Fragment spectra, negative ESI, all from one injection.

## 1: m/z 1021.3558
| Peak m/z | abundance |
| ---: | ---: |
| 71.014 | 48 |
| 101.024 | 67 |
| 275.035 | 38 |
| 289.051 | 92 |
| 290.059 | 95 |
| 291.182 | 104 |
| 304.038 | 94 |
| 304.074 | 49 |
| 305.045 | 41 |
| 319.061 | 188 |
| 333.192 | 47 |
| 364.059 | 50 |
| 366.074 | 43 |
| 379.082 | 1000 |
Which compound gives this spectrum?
Ion C48H61O24-, likely [M+HCOO]- of C47H60O22; structure open. Collision energy 27.5.
Annotated peaks: 379.082: C21H15O7- | 333.192: C16H29O7- | 319.061: C19H11O5- | 291.182: C14H27O6- | 101.024: C4H5O3- | 71.014: C3H3O2-

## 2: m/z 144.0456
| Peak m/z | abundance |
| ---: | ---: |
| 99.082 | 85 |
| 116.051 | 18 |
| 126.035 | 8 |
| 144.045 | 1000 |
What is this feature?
Ion C9H6NO-, likely [M-H]- of C9H7NO; structure open. Collision energy 27.5.

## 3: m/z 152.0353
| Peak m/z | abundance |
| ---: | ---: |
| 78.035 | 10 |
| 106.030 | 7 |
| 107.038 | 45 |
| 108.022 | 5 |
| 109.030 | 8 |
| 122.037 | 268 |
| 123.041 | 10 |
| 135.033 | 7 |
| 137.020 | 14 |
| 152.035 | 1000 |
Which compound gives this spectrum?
Ion C7H6NO3-, likely [M-H]- of C7H7NO3; structure open. Collision energy 27.5.

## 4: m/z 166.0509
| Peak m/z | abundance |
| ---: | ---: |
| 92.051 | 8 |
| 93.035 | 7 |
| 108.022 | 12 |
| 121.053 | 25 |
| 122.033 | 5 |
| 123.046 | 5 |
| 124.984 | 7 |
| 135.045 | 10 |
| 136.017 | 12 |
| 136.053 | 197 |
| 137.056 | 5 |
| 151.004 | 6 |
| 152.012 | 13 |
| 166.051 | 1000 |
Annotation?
Ion C8H8NO3-, likely [M-H]- of C8H9NO3; structure open. Collision energy 27.5.

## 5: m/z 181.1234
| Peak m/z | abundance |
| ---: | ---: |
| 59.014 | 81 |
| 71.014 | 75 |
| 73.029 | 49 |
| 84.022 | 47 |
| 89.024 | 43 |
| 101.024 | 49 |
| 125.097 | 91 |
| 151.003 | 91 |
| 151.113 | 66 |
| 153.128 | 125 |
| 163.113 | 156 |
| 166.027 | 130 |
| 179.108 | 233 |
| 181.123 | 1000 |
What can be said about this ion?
Ion C11H17O2-, likely [M-H]- of C11H18O2; structure open. Collision energy 27.5.
Annotated peaks: 181.123: C11H17O2- precursor | 163.113: C11H15O- loss of H2O | 153.128: C10H17O- loss of CO | 151.113: C10H15O- loss of CH2O | 125.097: C8H13O- loss of C3H4O | 73.029: C3H5O2- | 71.014: C3H3O2- | 59.014: C2H3O2-

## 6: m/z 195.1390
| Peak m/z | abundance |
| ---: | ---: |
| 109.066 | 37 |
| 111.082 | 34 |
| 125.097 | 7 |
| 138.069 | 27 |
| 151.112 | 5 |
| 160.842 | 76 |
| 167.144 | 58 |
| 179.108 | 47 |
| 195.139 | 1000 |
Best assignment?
Composition C12H19O2-; not identified further. Collision energy 27.5.
Annotated peaks: 195.139: C12H19O2- precursor | 179.108: C11H15O2- loss of CH4 | 167.144: C11H19O- loss of CO | 138.069: C8H10O2-• | 125.097: C8H13O- loss of C4H6O | 111.082: C7H11O- loss of C5H8O | 109.066: C7H9O- loss of C5H10O

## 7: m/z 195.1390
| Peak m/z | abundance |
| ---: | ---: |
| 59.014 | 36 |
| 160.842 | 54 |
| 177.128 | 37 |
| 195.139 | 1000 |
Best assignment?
Composition C12H19O2-; not identified further. Collision energy 27.5.
Annotated peaks: 195.139: C12H19O2- precursor | 177.128: C12H17O- loss of H2O | 59.014: C2H3O2-

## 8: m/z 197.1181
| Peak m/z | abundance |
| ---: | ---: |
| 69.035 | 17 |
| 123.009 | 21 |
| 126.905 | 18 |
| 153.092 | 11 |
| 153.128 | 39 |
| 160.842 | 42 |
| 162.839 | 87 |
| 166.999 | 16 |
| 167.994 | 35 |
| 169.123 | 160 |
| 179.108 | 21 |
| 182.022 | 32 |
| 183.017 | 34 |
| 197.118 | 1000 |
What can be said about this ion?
Composition C11H17O3-; not identified further. Collision energy 27.5.

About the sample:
Study organism: Rostellularia procumbens
Acquired on: Q Exactive
Data set: Reference metabolome of Rostellularia procumbens, several tissues, redundant spectra removed
